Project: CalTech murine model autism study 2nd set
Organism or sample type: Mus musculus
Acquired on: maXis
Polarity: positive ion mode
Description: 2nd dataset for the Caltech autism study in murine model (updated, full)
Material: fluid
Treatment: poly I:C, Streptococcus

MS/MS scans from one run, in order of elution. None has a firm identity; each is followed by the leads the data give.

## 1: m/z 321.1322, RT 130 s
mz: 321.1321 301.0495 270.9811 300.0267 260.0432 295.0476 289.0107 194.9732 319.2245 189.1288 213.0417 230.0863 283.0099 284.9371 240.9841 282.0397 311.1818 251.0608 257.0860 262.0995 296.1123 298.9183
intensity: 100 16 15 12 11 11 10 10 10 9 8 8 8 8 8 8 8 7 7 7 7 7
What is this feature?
Ion formula probably C15H22NaO6+. This ion alone may not settle the call.

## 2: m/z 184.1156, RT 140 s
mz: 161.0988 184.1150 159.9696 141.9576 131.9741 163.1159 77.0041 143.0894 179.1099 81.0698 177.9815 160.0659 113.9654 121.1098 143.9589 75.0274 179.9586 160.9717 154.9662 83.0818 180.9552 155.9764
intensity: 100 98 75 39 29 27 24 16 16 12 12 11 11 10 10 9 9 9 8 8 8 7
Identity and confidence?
No formula scored well. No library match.

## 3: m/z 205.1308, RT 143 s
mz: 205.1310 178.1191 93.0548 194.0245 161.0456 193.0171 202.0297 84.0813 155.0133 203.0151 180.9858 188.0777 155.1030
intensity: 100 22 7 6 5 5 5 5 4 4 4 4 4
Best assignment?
Composition C10H18N2NaO+; not identified further. This ion alone may not settle the call.

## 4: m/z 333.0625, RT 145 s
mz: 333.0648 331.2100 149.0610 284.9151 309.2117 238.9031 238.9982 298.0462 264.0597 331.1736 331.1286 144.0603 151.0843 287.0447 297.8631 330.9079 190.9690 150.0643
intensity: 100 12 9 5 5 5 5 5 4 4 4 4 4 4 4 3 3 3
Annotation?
Composition C12H14N4NaO4S+; not identified further. This ion alone may not settle the call.

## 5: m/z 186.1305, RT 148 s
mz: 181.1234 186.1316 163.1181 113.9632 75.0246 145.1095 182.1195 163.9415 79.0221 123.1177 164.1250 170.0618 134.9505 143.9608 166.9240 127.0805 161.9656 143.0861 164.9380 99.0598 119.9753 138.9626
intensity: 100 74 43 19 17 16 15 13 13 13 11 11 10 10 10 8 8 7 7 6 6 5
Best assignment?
No formula scored well. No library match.

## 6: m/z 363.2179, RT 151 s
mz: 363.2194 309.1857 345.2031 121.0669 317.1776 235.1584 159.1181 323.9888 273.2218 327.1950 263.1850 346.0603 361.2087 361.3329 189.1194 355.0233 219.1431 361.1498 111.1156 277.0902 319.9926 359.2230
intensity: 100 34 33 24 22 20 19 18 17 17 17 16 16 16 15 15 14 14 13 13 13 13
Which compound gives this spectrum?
C21H31O5+; most likely C21H30O5 as [M+H]+. No structure assigned. Some main peaks are unassigned, so the spectrum may be mixed.

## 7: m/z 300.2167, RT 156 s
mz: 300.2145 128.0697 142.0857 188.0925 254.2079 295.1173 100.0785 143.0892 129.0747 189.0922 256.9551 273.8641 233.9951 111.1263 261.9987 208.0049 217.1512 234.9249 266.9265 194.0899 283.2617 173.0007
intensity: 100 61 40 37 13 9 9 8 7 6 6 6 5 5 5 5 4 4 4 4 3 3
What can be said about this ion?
Candidate ion formulas, none certain: C16H30NO4+ (33% of fragment height). Top candidate: [M+H]+ of C16H29NO4. Assuming C16H30NO4+: fragment formulas: 188.0925 C8H14NO4+, 142.0857 C7H12NO2+, 128.0697 C6H10NO2+. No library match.

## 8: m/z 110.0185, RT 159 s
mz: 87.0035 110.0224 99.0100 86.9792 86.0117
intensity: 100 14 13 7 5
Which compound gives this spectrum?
Probably not a sample metabolite as such: magnesium adduct ion, MgC2H7O2Na+. This scan alone may not settle the call.

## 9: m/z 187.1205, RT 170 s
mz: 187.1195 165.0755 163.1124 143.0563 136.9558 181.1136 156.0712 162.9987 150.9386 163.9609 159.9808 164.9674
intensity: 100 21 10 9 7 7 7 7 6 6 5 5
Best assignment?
Composition C10H16N2Na+; not identified further. This ion alone may not settle the call.

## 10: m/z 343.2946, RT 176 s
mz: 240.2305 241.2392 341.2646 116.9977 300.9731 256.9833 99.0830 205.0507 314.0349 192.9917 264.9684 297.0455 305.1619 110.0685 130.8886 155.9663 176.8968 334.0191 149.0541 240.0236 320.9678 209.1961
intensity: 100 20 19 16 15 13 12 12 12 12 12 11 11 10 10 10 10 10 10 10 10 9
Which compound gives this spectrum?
Ion formula probably C19H39N2O3+. Some main peaks are unassigned, so the spectrum may be mixed.

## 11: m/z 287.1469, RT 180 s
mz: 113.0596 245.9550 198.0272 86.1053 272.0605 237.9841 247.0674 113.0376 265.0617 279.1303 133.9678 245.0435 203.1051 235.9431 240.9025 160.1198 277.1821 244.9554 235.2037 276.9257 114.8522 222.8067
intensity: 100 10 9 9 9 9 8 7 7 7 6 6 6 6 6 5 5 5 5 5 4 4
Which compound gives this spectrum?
Tentatively C=C(C)C(=O)OCCOCCOCCOC(=O)C(=C)C (C14H22O6, [M+H]+). This scan alone may not settle the call.
Ranked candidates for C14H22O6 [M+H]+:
66% C=C(C)C(=O)OCCOCCOCCOC(=O)C(=C)C
34% not listed
Peak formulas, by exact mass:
113.0596 C6H9O2+ loss of C8H14O4
113.0376 C9H5+ loss of C5H18O6

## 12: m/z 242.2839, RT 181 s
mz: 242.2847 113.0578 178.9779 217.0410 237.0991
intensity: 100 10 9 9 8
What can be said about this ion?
Ion formula probably C16H36N+.

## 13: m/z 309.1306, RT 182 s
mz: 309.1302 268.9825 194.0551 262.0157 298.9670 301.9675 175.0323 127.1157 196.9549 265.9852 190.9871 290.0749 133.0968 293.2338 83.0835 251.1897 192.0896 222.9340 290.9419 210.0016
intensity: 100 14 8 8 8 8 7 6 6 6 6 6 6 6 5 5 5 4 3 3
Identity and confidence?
Ion formula probably C14H22NaO6+. This ion alone may not settle the call.

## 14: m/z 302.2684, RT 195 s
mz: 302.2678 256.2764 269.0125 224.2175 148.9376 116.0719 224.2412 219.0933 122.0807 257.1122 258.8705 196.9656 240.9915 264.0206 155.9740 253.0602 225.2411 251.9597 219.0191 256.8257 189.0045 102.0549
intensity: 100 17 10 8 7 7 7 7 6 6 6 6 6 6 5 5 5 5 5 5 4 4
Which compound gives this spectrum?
Composition C17H36NO3+; not identified further. This scan alone may not settle the call.

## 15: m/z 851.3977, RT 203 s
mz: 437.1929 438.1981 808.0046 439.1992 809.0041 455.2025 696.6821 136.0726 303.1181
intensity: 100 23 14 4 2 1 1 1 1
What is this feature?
Ion formula probably C48H60NaO12+.

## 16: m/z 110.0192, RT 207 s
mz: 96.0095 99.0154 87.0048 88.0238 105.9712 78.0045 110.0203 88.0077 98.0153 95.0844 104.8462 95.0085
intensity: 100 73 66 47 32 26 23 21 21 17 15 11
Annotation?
Probably not a sample metabolite as such: magnesium adduct ion, MgC2H7O2Na+. This scan alone may not settle the call.

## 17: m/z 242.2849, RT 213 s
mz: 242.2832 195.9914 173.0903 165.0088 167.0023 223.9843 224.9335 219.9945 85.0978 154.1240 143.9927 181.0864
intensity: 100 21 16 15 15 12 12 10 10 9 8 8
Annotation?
Ion formula probably C16H36N+.

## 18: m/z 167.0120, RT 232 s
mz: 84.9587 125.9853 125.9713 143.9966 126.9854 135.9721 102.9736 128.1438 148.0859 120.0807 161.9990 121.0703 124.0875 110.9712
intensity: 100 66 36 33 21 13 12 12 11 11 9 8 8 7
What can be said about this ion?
No formula scored well. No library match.

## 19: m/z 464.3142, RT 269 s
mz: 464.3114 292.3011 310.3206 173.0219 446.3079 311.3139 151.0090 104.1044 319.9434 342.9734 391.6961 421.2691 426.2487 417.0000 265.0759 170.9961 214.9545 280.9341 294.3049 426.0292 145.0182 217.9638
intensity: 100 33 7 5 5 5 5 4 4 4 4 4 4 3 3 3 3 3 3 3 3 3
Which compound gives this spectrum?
Composition C23H47NO6P+; not identified further. This scan alone may not settle the call.

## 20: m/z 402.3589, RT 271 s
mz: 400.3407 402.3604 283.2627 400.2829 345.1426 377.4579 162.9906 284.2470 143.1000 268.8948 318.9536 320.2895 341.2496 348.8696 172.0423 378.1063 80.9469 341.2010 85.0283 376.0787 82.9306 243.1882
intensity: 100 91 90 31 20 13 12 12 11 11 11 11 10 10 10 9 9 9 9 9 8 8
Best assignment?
Ion formula probably C23H48NO4+.

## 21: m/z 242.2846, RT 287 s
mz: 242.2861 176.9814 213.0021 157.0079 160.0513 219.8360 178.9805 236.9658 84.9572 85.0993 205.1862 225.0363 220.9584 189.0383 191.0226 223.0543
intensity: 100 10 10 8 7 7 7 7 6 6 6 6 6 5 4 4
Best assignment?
Ion formula probably C16H36N+.

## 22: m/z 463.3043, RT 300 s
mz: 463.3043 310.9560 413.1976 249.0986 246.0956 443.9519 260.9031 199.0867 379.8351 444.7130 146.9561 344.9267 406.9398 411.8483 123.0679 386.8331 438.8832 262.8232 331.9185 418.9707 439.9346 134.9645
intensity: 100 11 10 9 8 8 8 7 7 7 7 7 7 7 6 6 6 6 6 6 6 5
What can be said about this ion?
Ion formula probably C25H44NaO6+. This ion alone may not settle the call.
